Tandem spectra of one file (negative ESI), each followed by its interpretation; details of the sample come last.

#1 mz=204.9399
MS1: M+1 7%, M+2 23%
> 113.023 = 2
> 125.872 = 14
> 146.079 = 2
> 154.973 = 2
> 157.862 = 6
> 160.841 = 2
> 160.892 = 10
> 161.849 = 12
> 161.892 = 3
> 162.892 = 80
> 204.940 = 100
Reads as inorganic or metal-containing ion. Observed at 34.3 min. Energy setting: 21.5.

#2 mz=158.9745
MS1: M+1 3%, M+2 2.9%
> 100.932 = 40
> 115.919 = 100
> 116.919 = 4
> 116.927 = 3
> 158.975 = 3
Reads as inorganic or metal-containing ion. Observed at 34.3 min. Energy setting: 21.5.

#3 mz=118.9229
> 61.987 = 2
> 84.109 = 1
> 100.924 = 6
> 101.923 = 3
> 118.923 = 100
Reads as inorganic or metal-containing ion. The spectrum may be mixed. Observed at 34.3 min. Energy setting: 21.5.

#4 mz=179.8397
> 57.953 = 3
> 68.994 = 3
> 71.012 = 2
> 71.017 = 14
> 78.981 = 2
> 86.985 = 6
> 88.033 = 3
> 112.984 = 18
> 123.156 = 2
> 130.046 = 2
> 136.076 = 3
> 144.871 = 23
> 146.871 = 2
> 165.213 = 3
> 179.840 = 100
Reads as inorganic or metal-containing ion. Observed at 34.3 min. Energy setting: 21.5.

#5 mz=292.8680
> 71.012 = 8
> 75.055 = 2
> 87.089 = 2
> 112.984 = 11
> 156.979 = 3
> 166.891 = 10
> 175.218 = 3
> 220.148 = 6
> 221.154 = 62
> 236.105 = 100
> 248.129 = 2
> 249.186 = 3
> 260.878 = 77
Reads as inorganic or metal-containing ion. A better scan would help confirm this. The spectrum may be mixed. Observed at 34.3 min. Energy setting: 21.5.

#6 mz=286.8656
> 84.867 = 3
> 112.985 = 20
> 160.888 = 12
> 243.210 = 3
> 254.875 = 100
Reads as inorganic or metal-containing ion. A better scan would help confirm this. Observed at 34.3 min. Energy setting: 21.5.

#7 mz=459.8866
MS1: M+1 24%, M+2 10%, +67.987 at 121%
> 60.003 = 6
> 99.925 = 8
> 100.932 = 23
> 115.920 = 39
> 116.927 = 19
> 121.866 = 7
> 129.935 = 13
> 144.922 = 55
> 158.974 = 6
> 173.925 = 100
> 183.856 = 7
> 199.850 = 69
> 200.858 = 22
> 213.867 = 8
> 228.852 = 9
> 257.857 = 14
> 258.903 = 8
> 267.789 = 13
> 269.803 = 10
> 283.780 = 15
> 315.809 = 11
Reads as inorganic or metal-containing ion. Observed at 34.3 min. Energy setting: 21.5.

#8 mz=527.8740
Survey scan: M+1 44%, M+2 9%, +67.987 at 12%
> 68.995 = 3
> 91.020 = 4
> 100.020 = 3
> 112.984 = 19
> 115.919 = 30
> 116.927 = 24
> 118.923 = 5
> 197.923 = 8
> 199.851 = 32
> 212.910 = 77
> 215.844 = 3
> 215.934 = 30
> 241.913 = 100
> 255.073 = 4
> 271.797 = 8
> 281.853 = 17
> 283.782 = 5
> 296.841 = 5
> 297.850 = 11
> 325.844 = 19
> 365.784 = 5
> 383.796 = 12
Reads as inorganic or metal-containing ion. Observed at 34.3 min. Energy setting: 21.5.

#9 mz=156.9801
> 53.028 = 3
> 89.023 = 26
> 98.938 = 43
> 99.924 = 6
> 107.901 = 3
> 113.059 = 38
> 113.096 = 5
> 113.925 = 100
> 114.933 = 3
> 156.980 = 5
Reads as inorganic or metal-containing ion. The spectrum may be mixed. Observed at 34.3 min. Energy setting: 21.5.

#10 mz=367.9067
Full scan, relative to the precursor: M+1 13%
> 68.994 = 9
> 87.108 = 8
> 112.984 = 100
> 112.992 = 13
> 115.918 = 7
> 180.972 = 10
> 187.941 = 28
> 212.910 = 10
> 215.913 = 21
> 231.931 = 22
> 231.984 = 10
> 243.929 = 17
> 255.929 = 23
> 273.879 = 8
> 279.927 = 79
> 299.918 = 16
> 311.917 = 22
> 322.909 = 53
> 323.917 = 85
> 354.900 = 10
Reads as inorganic or metal-containing ion. Observed at 34.3 min. Energy setting: 21.5.

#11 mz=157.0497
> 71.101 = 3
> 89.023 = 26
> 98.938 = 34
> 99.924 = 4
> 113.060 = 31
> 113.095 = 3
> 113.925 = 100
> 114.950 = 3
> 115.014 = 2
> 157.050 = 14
Reads as inorganic or metal-containing ion. A better scan would help confirm this. The spectrum may be mixed. Observed at 34.3 min. Energy setting: 21.5.

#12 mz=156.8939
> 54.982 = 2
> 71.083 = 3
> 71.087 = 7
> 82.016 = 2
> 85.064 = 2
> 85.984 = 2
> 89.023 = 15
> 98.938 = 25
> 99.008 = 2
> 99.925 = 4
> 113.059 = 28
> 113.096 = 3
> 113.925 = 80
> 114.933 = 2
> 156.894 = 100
Reads as inorganic or metal-containing ion. The spectrum may be mixed. Observed at 34.3 min. Energy setting: 21.5.

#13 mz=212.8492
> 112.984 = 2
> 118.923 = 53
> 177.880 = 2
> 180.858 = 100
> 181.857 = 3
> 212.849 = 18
Reads as inorganic or metal-containing ion. The spectrum may be mixed. Observed at 34.3 min. Energy setting: 21.5.

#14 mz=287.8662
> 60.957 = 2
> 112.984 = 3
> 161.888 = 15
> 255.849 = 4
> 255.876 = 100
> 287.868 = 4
Reads as inorganic or metal-containing ion. A better scan would help confirm this. Observed at 34.3 min. Energy setting: 21.5.

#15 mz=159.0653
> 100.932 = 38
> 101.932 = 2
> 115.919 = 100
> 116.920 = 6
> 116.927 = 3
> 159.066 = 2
Reads as inorganic or metal-containing ion. The spectrum may be mixed. Observed at 34.3 min. Energy setting: 21.5.

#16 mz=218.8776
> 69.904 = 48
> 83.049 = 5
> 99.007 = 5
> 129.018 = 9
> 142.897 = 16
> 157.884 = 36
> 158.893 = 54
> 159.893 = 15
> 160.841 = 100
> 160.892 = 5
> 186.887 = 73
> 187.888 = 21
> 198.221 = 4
Reads as inorganic or metal-containing ion. The spectrum may be mixed. Observed at 34.3 min. Energy setting: 21.5.

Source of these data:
Organism: Solanum lycopersicum
Acquired on: Thermo Q Exactive Plus Orbitrap
This injection: extract: isopropanol/chloroform/methanol lipid extraction; treatment: hypoxia (48 h waterlogging); strain: Moneymaker; method: C30 reversed phase, negative mode; material: roots; chromatography: Reversed phase; Thermo Accucore C30 (150 x 2.1mm,2.6um)
Project: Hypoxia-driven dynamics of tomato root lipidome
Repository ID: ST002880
